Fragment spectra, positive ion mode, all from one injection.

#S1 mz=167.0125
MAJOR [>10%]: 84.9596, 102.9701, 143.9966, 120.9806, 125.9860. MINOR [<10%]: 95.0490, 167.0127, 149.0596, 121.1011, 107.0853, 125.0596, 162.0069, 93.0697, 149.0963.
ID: Reads as inorganic or metal-containing ion. Retention 344 s.

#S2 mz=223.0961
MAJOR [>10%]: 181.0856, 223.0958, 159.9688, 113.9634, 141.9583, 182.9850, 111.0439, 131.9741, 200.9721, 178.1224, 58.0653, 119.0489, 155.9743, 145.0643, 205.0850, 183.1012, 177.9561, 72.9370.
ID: C12H15O4+; most likely C12H14O4 as [M+H]+. No structure assigned. Much of the strong signal is not assigned to this ion. Retention 355 s.

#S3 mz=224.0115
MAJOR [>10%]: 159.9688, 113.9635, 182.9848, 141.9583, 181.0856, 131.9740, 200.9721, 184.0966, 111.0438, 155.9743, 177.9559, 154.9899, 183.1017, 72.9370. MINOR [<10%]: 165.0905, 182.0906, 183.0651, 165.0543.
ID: Likely iron adduct ion: FeC7H10N3O2+. Retention 363 s.

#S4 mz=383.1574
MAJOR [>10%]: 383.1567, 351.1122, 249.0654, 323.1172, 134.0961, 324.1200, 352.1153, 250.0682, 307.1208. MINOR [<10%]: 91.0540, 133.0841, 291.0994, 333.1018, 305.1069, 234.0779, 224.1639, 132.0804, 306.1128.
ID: By mass alone: 134.0961 C9H12N+, 132.0804 C9H10N+, 91.0540 C7H7+. Retention 377 s.

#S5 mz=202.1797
MAJOR [>10%]: 202.1798 [precursor], 102.0912, 165.0906, 183.1015, 62.0602, 79.0541 [C6H7+]. MINOR [<10%]: 93.0697 [C7H9+], 166.0940, 119.0852, 184.1057, 147.0804, 121.1014 [C9H13+ (loss of C2H11NO2)], 137.0962, 161.0595, 162.0543, 85.0281 [C4H5O2+], 95.0853 [C7H11+], 94.0729.
ID: Ion formula probably C11H24NO2+. Retention 367 s.

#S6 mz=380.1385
MAJOR [>10%]: 132.0806 [C9H10N+], 380.1384 [precursor], 91.0541 [C7H7+ benzyl/tropylium], 323.1167 [C22H15N2O+ (loss of C2H3NO)]. MINOR [<10%]: 133.0841, 324.1212.
ID: Likely Benzomalvin B, CN1C(=O)c2ccccc2-n2c(nc3ccccc3c2=O)C1=Cc1ccccc1 (C24H17N3O2, [M+H]+). Likely class: Pyrimidodiazepines. Retention 353 s.
Candidates for C24H17N3O2 [M+H]+, with the chance of each: Benzomalvin B, CN1C(=O)c2ccccc2-n2c(nc3ccccc3c2=O)C1=Cc1ccccc1 (0.73) | something else (0.27)

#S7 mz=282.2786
MAJOR [>10%]: 282.2784 [precursor], 242.0763, 83.0854 [C6H11+], 97.1011 [C7H13+], 69.0699 [C5H9+], 95.0853 [C7H11+], 57.0700 [C4H9+]. MINOR [<10%]: 81.0698 [C6H9+], 109.1010 [C8H13+], 71.0856 [C5H11+], 121.1012 [C9H13+], 265.2513 [C18H33O+ (loss of NH3)], 107.0854 [C8H11+], 241.1912, 93.0696 [C7H9+], 247.2408 [C18H31+ (loss of H2O + NH3)], 111.0802 [C7H11O+], 265.1064.
ID: The ion is C18H36NO+. Likely class: Fatty Acyls. Retention 350 s.

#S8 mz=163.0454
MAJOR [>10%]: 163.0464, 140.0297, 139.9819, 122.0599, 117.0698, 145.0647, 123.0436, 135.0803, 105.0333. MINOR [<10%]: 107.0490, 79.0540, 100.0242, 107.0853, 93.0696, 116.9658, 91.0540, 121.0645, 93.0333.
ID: By mass alone: 117.0698 C9H9+, 91.0540 C7H7+. Retention 349 s.

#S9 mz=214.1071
MAJOR [>10%]: 172.0965 [C8H14NO3+ (loss of C2H2O)], 214.1071 [precursor], 57.0701 [C4H9+]. MINOR [<10%]: 149.9401, 85.0647 [C5H9O+], 88.0755 [C4H10NO+], 173.1000, 86.0962, 172.9563, 196.0968, 131.9296, 95.0854, 129.0906, 154.0859.
ID: C10H16NO4+; most likely C10H15NO4 as [M+H]+. No structure assigned. Retention 359 s.

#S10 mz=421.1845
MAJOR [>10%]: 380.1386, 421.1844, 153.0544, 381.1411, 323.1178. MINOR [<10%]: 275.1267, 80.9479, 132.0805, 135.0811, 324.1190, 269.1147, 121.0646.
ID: C22H29O8+; most likely C22H28O8 as [M+H]+. No structure assigned. Much of the strong signal is not assigned to this ion. Retention 374 s.

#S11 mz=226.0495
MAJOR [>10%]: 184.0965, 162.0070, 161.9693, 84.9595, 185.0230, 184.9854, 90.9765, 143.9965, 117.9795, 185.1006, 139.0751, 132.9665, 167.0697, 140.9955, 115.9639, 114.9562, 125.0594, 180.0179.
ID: Unknown. Retention 370 s.

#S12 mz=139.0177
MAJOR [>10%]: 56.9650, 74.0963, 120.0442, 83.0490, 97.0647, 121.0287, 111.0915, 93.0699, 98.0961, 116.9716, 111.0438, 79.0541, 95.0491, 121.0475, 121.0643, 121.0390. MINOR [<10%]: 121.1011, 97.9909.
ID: Likely calcium adduct ion: CaC4H7N2O+. This scan alone may not settle the call. Retention 348 s.

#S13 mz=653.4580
MAJOR [>10%]: 194.1173 [C11H16NO2+], 608.4001 [C31H54N5O7+ (loss of C2H7N)], 453.3058 [C23H41N4O5+], 481.3006 [C24H41N4O6+], 114.0548 [C5H8NO2+], 157.0969 [C7H13N2O2+], 58.0653 [C3H8N+], 100.1120 [C6H14N+], 609.4009, 271.1652, 340.2215, 175.1075 [C7H15N2O3+], 86.0600 [C4H8NO+], 368.2539 [C19H34N3O4+], 213.1590 [C11H21N2O2+]. MINOR [<10%]: 482.3060, 454.3065, 212.1281.
ID: Ion formula probably C33H61N6O7+. Retention 346 s.

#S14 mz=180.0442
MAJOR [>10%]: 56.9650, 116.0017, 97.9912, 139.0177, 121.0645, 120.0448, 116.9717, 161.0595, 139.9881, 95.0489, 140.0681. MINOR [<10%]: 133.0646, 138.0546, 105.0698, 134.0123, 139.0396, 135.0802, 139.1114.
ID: Likely calcium adduct ion: CaC6H10N3O+. This scan alone may not settle the call. Retention 373 s.

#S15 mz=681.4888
MAJOR [>10%]: 608.3993 [C31H54N5O7+ (loss of C4H11N)], 453.3065 [C23H41N4O5+], 194.1173 [C11H16NO2+], 74.0963 [C4H12N+], 481.3016 [C24H41N4O6+], 114.0547 [C5H8NO2+], 175.1076 [C7H15N2O3+], 271.1668 [C14H19N6+], 100.1121 [C6H14N+], 157.0972 [C7H13N2O2+], 609.3980 [C30H53N6O7+ (loss of C5H12)], 368.2534 [C19H34N3O4+]. MINOR [<10%]: 213.1594 [C11H21N2O2+], 340.2213, 86.0597 [C4H8NO+], 454.3095, 283.1634, 482.2958 [C23H40N5O6+].
ID: Ion formula probably C35H65N6O7+. Retention 347 s.

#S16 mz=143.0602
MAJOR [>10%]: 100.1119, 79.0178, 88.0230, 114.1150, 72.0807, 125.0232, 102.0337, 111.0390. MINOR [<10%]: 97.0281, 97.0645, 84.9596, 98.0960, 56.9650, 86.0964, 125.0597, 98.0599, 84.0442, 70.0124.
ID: By mass alone: 102.0337 C7H4N+. Retention 354 s.

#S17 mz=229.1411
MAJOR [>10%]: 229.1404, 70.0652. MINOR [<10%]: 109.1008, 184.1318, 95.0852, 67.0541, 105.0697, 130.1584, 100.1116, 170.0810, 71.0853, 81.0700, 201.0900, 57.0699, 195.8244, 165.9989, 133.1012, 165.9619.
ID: By mass alone: 170.0810 C8H12NO3+, 109.1008 C8H13+, 100.1116 C6H14N+, 71.0853 C5H11+, 70.0652 C4H8N+, 57.0699 C4H9+. Retention 378 s.

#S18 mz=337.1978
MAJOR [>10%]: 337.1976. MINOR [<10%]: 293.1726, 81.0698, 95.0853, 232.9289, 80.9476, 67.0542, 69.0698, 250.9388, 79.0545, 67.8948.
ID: Ion formula probably C15H25N6O3+. This scan alone may not settle the call. Retention 370 s.

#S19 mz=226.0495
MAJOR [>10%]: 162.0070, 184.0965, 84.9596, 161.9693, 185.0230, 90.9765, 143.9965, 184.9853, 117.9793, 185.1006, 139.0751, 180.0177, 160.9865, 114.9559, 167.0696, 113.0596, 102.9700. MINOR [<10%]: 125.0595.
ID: By mass alone: 113.0596 C6H9O2+. Retention 344 s.

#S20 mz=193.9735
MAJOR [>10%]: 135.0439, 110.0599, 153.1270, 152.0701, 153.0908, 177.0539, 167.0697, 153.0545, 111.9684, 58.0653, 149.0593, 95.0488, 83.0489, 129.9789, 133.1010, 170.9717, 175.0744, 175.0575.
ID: Unknown. Retention 365 s.

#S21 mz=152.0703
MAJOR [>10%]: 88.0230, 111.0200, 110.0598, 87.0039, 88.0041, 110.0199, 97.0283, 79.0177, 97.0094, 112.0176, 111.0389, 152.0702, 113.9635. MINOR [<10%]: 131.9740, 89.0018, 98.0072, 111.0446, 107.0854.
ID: C8H10NO2+; most likely C8H9NO2 as [M+H]+. No structure assigned. Much of the strong signal is not assigned to this ion. Retention 347 s.

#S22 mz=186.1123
MAJOR [>10%]: 57.0701 [C4H9+], 102.0912 [C5H12NO+ (loss of C4H4O2)], 102.0548 [C4H8NO2+ (loss of C5H8O)], 85.0283 [C4H5O2+], 121.1009, 81.0698 [C6H9+], 167.1064, 88.0214, 85.0647 [C5H9O+]. MINOR [<10%]: 70.0651 [C4H8N+], 146.0599, 67.0543 [C5H7+], 123.1166, 93.0699 [C7H9+ (loss of C2H7NO3)], 149.0958, 72.0807 [C4H10N+], 125.0593 [C7H9O2+ (loss of C2H7NO)], 114.0911 [C6H12NO+ (loss of C3H4O2)].
ID: C9H16NO3+; most likely C9H15NO3 as [M+H]+. No structure assigned. Retention 371 s.
Candidates for C9H15NO3 [M+H]+, with the chance of each: CC(=O)CC(=O)NC(=O)CC(C)C (in silico) (0.07) | 2-methyl-N-(3-oxobutanoyl)butanamide, CCC(C)C(=O)NC(=O)CC(C)=O (0.06) | N-(3-oxobutanoyl)pentanamide, CCCCC(=O)NC(=O)CC(C)=O (0.04) | something else (0.83)

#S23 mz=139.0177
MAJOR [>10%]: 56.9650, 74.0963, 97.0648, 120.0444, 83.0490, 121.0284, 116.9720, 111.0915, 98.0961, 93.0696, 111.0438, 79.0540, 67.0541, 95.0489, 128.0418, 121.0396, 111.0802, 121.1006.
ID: Likely calcium adduct ion: CaC4H7N2O+. This scan alone may not settle the call. Retention 370 s.

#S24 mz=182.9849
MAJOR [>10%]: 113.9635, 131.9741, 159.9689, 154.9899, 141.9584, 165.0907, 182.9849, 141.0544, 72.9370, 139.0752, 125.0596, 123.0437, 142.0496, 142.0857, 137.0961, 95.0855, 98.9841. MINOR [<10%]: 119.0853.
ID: Likely iron adduct ion: FeC5H7N2O2+. This scan alone may not settle the call. Retention 351 s.

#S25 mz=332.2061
MAJOR [>10%]: 135.1168 [C10H15+], 191.1795 [C14H23+], 113.0598 [C6H9O2+], 109.1012 [C8H13+], 95.0855 [C7H11+], 153.1277 [C10H17O+], 107.0853 [C8H11+], 121.1012 [C9H13+], 149.1315 [C11H17+], 83.0857 [C6H11+]. MINOR [<10%]: 93.0699 [C7H9+], 69.0700 [C5H9+], 209.1888 [C14H25O+], 292.1068, 149.0601 [C9H9O2+], 163.1476 [C12H19+], 119.0854 [C9H11+], 136.1205.
ID: Ion formula probably C16H30NO6+. Retention 346 s.

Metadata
Organism: Alternaria
Instrument: Q Exactive
Method: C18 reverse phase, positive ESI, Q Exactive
Material: fungal culture extract
Time: 3 weeks
Extract: ethyl acetate
Dataset: Chemical and Genetic Fungal Diversity
